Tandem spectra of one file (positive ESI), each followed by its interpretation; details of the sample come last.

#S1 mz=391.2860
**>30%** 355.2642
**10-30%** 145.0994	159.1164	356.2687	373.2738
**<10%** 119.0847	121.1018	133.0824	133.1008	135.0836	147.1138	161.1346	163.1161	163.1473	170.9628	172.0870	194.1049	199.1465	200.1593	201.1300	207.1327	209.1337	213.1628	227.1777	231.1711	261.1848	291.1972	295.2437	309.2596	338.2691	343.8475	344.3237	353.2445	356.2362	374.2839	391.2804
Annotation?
Likely cholic acid, CC(CCC(=O)O)C1CCC2C3C(O)CC4CC(O)CCC4(C)C3CC(O)C12C or a close isomer (C24H40O5, [M+H-H2O]+). Likely class: Steroids and steroid derivatives. It comes off at 4.7 min.
Structure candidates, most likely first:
cholic acid, CC(CCC(=O)O)C1CCC2C3C(O)CC4CC(O)CCC4(C)C3CC(O)C12C as [M+H-H2O]+ (0.35)
CC(CCC(=O)O)C1CCC2C3CCC4CC(O)CCC4(C)C34OC4CC12C as [M+H]+ (0.04)
3beta-Hydroxy-11-oxo-5beta-cholan-24-oic Acid, CC(CCC(=O)O)C1CCC2C3CCC4CC(O)CCC4(C)C3C(=O)CC12C as [M+H]+ (0.04)
CC(CCC(=O)O)C1CCC2C3C(O)CC4CC(O)CCC4(C)C3C(O)CC12C as [M+H-H2O]+ (0.04)
3alpha,12alpha,15alpha-Trihydroxy-5beta-cholan-24-oic Acid, CC(CCC(=O)O)C1CC(O)C2C3CCC4CC(O)CCC4(C)C3CC(O)C12C as [M+H-H2O]+ (0.04)
none of these (0.49)
Fragment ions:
m/z 391.2804 precursor
m/z 373.2738 C24H37O3+ loss of H2O
m/z 355.2642 C24H35O2+ loss of 2 H2O
m/z 261.1848 C17H25O2+
m/z 227.1777 C17H23+
m/z 213.1628 C16H21+
m/z 159.1164 C12H15+
m/z 133.1008 C10H13+

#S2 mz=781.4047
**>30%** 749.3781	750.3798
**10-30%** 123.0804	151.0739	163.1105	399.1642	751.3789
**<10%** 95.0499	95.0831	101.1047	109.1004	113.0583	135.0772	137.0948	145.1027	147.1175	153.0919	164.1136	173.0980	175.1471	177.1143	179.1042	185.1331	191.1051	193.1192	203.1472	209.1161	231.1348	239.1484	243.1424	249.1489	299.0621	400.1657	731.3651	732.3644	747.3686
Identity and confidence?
[M+H]+ of C41H56N4O11; best candidate, uncertain: 25-O-Desacetyl rifabutin, COC1C=COC2(C)Oc3c(C)c(O)c4c(O)c(c(C=NN5CCN(C)CC5)c(O)c4c3C2=O)NC(=O)C(C)=CC=CC(C)C(O)C(C)C(O)C(C)C(O)C1C. It comes off at 4.8 min.
Structure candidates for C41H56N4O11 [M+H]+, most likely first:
25-O-Desacetyl rifabutin, COC1C=COC2(C)Oc3c(C)c(O)c4c(O)c(c(C=NN5CCN(C)CC5)c(O)c4c3C2=O)NC(=O)C(C)=CC=CC(C)C(O)C(C)C(O)C(C)C(O)C1C (0.66)
none of these (0.34)
Fragment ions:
m/z 750.3798 C40H54N4O10+•
m/z 749.3781 C40H53N4O10+ loss of CH4O
m/z 731.3651 C40H51N4O9+ loss of CH6O2
m/z 231.1348 C10H19N2O4+
m/z 209.1161 C12H17O3+
m/z 175.1471 C13H19+
m/z 163.1105 C11H15O+
m/z 151.0739 C7H9N3O+•
m/z 147.1175 C11H15+
m/z 123.0804 C8H11O+
m/z 109.1004 C8H13+
m/z 95.0499 C6H7O+

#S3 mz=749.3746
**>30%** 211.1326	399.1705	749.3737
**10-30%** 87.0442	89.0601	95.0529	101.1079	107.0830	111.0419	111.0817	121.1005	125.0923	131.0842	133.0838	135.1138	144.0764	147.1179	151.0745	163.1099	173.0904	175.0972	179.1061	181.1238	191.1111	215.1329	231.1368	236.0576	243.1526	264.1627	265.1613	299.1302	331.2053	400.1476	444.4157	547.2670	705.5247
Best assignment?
Small ions: 121.1005 C9H13+, 101.1079 C5H13N2+, 89.0601 C4H9O2+, 87.0442 C4H7O2+. Possible markers: 89.0601 (polyethylene glycol unit). It comes off at 4.8 min.

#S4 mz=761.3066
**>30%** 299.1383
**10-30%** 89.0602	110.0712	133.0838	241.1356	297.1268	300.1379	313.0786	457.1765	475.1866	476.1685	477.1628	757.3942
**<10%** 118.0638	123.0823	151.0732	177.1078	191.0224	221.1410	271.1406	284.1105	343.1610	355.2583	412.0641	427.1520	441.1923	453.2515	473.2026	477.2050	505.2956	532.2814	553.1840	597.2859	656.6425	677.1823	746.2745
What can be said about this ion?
Best ion formula, uncertain: C39H45N4O12+. This scan alone may not settle the call. It comes off at 4.9 min.
Structure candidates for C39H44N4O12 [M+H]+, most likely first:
Bilirubin glucuronide, C=CC1=C(C)C(=Cc2[nH]c(Cc3[nH]c(C=C4NC(=O)C(C)=C4C=C)c(C)c3CCC(=O)O)c(CCC(=O)OC3OC(C(=O)O)C(O)C(O)C3O)c2C)NC1=O (0.11)
mono(glucosyluronic acid)bilirubin, C=CC1=C(C)C(=Cc2[nH]c(Cc3[nH]c(C=C4NC(=O)C(C)=C4C=C)c(C)c3CCC(=O)OC3OC(C(=O)O)C(O)C(O)C3O)c(CCC(=O)O)c2C)NC1=O (0.08)
C=CC1=C(C)C(=Cc2[nH]c(Cc3[nH]c(C=C4NC(=O)C(C)=C4C=C)c(C)c3CCC(=O)O)c(CCC(=O)OC3C(O)OC(C(=O)O)C(O)C3O)c2C)NC1=O (0.03)
none of these (0.78)
Fragment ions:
m/z 476.1685 C27H26NO7+
m/z 427.1520 C27H23O5+
m/z 355.2583 C19H35N2O4+
m/z 299.1383 C17H19N2O3+
m/z 271.1406 C11H19N4O4+
m/z 110.0712 C5H8N3+
m/z 89.0602 C4H9O2+

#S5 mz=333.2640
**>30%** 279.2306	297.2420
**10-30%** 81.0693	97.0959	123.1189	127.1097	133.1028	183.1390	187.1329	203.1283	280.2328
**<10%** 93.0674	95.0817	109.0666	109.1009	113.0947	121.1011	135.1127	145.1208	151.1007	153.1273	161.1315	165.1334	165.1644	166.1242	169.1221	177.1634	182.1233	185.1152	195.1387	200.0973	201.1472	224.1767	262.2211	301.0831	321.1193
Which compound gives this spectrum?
C18H37O5+; most likely C18H36O5 as [M+H]+. No structure assigned. This scan alone may not settle the call. It comes off at 4.9 min.
Structure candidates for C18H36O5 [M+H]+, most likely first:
Isophloionolic acid, O=C(O)CCCCCCCC(O)C(O)CCCCCCCCO (0.06)
9,10,12-trihydroxyoctadecanoic acid, CCCCCCC(O)CC(O)C(O)CCCCCCCC(=O)O (0.04)
9,10,13-trihydroxystearic acid, CCCCCC(O)CCC(O)C(O)CCCCCCCC(=O)O (0.03)
none of these (0.87)
Fragment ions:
m/z 297.2420 C18H33O3+ loss of 2 H2O
m/z 279.2306 C18H31O2+ loss of 3 H2O
m/z 203.1283 C10H19O4+
m/z 201.1472 C11H21O3+
m/z 187.1329 C10H19O3+
m/z 177.1634 C13H21+
m/z 169.1221 C10H17O2+
m/z 165.1644 C12H21+
m/z 161.1315 C12H17+
m/z 153.1273 C10H17O+
m/z 121.1011 C9H13+
m/z 109.1009 C8H13+
m/z 81.0693 C6H9+

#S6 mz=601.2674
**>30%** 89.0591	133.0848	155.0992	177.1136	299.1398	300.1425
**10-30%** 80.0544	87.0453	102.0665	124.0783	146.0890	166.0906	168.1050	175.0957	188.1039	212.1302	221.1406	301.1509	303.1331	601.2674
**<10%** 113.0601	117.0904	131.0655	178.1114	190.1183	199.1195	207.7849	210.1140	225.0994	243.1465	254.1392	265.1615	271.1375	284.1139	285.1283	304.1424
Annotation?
Best ion formula, uncertain: C33H37N4O7+. This scan alone may not settle the call. It comes off at 4.7 min.
Fragment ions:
m/z 601.2674 precursor
m/z 304.1424 C19H18N3O+
m/z 303.1331 C16H19N2O4+
m/z 301.1509 C12H21N4O5+
m/z 299.1398 C17H19N2O3+
m/z 285.1283 C21H17O+
m/z 284.1139 C13H18NO6+
m/z 254.1392 C13H20NO4+
m/z 212.1302 C14H16N2+•
m/z 199.1195 C8H15N4O2+
m/z 190.1183 C7H16N3O3+
m/z 175.0957 C8H15O4+
m/z 117.0904 C6H13O2+
m/z 113.0601 C6H9O2+
m/z 102.0665 C3H8N3O+

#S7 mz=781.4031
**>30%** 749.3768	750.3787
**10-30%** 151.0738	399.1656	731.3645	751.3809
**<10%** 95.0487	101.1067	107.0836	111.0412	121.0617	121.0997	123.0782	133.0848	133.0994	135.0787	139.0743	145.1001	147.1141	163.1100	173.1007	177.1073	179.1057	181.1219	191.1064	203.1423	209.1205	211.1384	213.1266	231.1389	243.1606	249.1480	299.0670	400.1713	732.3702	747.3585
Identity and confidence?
[M+H]+ of C41H56N4O11; best candidate, uncertain: 25-O-Desacetyl rifabutin, COC1C=COC2(C)Oc3c(C)c(O)c4c(O)c(c(C=NN5CCN(C)CC5)c(O)c4c3C2=O)NC(=O)C(C)=CC=CC(C)C(O)C(C)C(O)C(C)C(O)C1C. It comes off at 4.8 min.
Structure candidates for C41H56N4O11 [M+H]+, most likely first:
25-O-Desacetyl rifabutin, COC1C=COC2(C)Oc3c(C)c(O)c4c(O)c(c(C=NN5CCN(C)CC5)c(O)c4c3C2=O)NC(=O)C(C)=CC=CC(C)C(O)C(C)C(O)C(C)C(O)C1C (0.67)
none of these (0.33)
Fragment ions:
m/z 750.3787 C40H54N4O10+•
m/z 749.3768 C40H53N4O10+ loss of CH4O
m/z 731.3645 C40H51N4O9+ loss of CH6O2
m/z 191.1064 C12H15O2+
m/z 179.1057 C11H15O2+
m/z 151.0738 C7H9N3O+•
m/z 95.0487 C6H7O+

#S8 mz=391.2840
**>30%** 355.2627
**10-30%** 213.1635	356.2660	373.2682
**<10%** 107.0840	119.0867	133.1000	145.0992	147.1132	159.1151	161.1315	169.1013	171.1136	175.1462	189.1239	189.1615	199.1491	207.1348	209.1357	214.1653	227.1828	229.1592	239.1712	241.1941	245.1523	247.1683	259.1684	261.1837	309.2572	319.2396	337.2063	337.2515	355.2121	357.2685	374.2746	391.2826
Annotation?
C24H39O4+; most likely C24H38O4 as [M+H]+. No structure assigned. This scan alone may not settle the call. It comes off at 4.8 min.
Fragment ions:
m/z 391.2826 precursor
m/z 355.2627 C24H35O2+ loss of 2 H2O
m/z 337.2515 C24H33O+ loss of 3 H2O
m/z 319.2396 C24H31+ loss of H8O4
m/z 261.1837 C17H25O2+
m/z 247.1683 C16H23O2+
m/z 245.1523 C16H21O2+
m/z 213.1635 C16H21+
m/z 133.1000 C10H13+

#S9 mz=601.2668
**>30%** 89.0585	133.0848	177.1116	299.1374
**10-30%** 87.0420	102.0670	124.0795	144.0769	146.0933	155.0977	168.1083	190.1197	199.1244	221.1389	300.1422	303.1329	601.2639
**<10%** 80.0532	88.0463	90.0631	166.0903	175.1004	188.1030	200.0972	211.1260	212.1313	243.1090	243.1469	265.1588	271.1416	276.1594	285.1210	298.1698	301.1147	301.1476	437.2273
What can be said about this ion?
Best ion formula, uncertain: C33H37N4O7+. This scan alone may not settle the call. It comes off at 4.7 min.
Fragment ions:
m/z 601.2639 precursor
m/z 303.1329 C16H19N2O4+
m/z 299.1374 C17H19N2O3+
m/z 285.1210 C16H17N2O3+
m/z 276.1594 C16H22NO3+
m/z 265.1588 C19H21O+
m/z 243.1090 C9H15N4O4+
m/z 188.1030 C7H14N3O3+
m/z 144.0769 C5H10N3O2+

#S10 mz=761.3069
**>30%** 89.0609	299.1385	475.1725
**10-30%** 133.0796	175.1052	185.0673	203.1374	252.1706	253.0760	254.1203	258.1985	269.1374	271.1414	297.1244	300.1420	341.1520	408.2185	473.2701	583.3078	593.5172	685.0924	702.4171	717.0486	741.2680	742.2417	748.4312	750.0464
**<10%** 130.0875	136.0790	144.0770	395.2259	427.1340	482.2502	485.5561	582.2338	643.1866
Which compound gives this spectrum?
Best ion formula, uncertain: C39H45N4O12+. This scan alone may not settle the call. It comes off at 4.9 min.
Structure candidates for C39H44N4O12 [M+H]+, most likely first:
Bilirubin glucuronide, C=CC1=C(C)C(=Cc2[nH]c(Cc3[nH]c(C=C4NC(=O)C(C)=C4C=C)c(C)c3CCC(=O)O)c(CCC(=O)OC3OC(C(=O)O)C(O)C(O)C3O)c2C)NC1=O (0.11)
mono(glucosyluronic acid)bilirubin, C=CC1=C(C)C(=Cc2[nH]c(Cc3[nH]c(C=C4NC(=O)C(C)=C4C=C)c(C)c3CCC(=O)OC3OC(C(=O)O)C(O)C(O)C3O)c(CCC(=O)O)c2C)NC1=O (0.08)
C=CC1=C(C)C(=Cc2[nH]c(Cc3[nH]c(C=C4NC(=O)C(C)=C4C=C)c(C)c3CCC(=O)O)c(CCC(=O)OC3C(O)OC(C(=O)O)C(O)C3O)c2C)NC1=O (0.03)
none of these (0.78)
Fragment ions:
m/z 582.2338 C31H36NO10+
m/z 427.1340 C18H23N2O10+
m/z 341.1520 C24H21O2+
m/z 299.1385 C17H19N2O3+
m/z 297.1244 C17H17N2O3+
m/z 271.1414 C13H21NO5+•
m/z 269.1374 C14H21O5+
m/z 258.1985 C18H26O+•
m/z 252.1706 C13H22N3O2+
m/z 203.1374 C9H19N2O3+
m/z 185.0673 C6H9N4O3+
m/z 144.0770 C5H10N3O2+

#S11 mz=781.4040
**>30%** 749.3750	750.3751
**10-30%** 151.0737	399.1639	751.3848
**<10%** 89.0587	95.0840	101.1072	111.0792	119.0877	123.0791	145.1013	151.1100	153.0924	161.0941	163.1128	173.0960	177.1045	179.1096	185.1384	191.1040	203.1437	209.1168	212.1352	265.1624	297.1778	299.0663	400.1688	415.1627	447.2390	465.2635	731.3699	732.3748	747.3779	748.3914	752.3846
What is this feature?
[M+H]+ of C41H56N4O11; best candidate, uncertain: 25-O-Desacetyl rifabutin, COC1C=COC2(C)Oc3c(C)c(O)c4c(O)c(c(C=NN5CCN(C)CC5)c(O)c4c3C2=O)NC(=O)C(C)=CC=CC(C)C(O)C(C)C(O)C(C)C(O)C1C. It comes off at 4.8 min.
Structure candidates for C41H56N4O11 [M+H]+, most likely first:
25-O-Desacetyl rifabutin, COC1C=COC2(C)Oc3c(C)c(O)c4c(O)c(c(C=NN5CCN(C)CC5)c(O)c4c3C2=O)NC(=O)C(C)=CC=CC(C)C(O)C(C)C(O)C(C)C(O)C1C (0.65)
none of these (0.35)
Fragment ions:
m/z 749.3750 C40H53N4O10+ loss of CH4O
m/z 209.1168 C12H17O3+
m/z 203.1437 C14H19O+
m/z 151.0737 C7H9N3O+•
m/z 101.1072 C5H13N2+

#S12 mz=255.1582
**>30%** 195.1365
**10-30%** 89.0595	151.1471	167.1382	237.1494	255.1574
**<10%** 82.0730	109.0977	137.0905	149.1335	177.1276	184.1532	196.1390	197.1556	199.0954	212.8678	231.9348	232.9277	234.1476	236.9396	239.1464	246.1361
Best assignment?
Best ion formula, uncertain: C14H23O4+. This scan alone may not settle the call. It comes off at 4.6 min.
Fragment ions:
m/z 255.1574 precursor
m/z 237.1494 C14H21O3+ loss of H2O
m/z 199.0954 C10H15O4+ loss of C4H8
m/z 195.1365 C12H19O2+ loss of C2H4O2
m/z 177.1276 C12H17O+ loss of C2H6O3
m/z 151.1471 C11H19+

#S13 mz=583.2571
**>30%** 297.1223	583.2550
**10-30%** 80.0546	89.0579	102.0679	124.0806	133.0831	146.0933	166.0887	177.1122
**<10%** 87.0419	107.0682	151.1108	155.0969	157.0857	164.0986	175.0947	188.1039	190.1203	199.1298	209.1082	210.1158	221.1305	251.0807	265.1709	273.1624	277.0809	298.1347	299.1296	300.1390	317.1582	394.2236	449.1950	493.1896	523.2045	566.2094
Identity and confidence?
Best ion formula, uncertain: C33H35N4O6+. This scan alone may not settle the call. It comes off at 4.7 min.
Fragment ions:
m/z 583.2550 precursor
m/z 300.1390 C21H18NO+
m/z 297.1223 C17H17N2O3+
m/z 277.0809 C13H13N2O5+
m/z 273.1624 C21H21+
m/z 265.1709 C18H21N2+
m/z 251.0807 C15H11N2O2+
m/z 210.1158 C14H14N2+•
m/z 209.1082 C14H13N2+
m/z 157.0857 C8H13O3+
m/z 151.1108 C10H15O+

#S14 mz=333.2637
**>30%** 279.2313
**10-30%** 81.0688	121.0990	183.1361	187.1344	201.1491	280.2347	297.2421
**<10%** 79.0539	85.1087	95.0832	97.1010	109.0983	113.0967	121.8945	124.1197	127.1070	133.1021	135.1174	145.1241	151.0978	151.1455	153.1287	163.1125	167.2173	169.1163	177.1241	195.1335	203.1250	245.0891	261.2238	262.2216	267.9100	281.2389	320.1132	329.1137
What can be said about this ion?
C18H37O5+; most likely C18H36O5 as [M+H]+. No structure assigned. This scan alone may not settle the call. It comes off at 4.9 min.
Structure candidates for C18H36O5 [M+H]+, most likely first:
Isophloionolic acid, O=C(O)CCCCCCCC(O)C(O)CCCCCCCCO (0.11)
9,10,13-trihydroxystearic acid, CCCCCC(O)CCC(O)C(O)CCCCCCCC(=O)O (0.05)
9,10,12-trihydroxyoctadecanoic acid, CCCCCCC(O)CC(O)C(O)CCCCCCCC(=O)O (0.04)
none of these (0.80)
Fragment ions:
m/z 297.2421 C18H33O3+ loss of 2 H2O
m/z 279.2313 C18H31O2+ loss of 3 H2O
m/z 201.1491 C11H21O3+
m/z 135.1174 C10H15+
m/z 113.0967 C7H13O+
m/z 97.1010 C7H13+
m/z 81.0688 C6H9+
m/z 79.0539 C6H7+

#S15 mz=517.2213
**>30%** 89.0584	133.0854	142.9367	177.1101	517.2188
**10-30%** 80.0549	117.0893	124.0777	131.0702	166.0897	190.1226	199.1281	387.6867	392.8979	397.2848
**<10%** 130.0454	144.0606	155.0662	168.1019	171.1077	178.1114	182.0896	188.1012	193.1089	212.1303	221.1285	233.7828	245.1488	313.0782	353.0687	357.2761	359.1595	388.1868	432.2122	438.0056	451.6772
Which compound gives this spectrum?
Small ions: 131.0702 C6H11O3+. It comes off at 4.6 min.

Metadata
Sample origin: Homo sapiens
Mass spectrometer: maXis impact HD
Extract: 90% ethanol-water
Method: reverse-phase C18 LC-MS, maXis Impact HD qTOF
Material: stool (fecal swab)
Study: American Gut Phase 1 - Metabolomics
Keywords: human, stool, fecal, metabolome
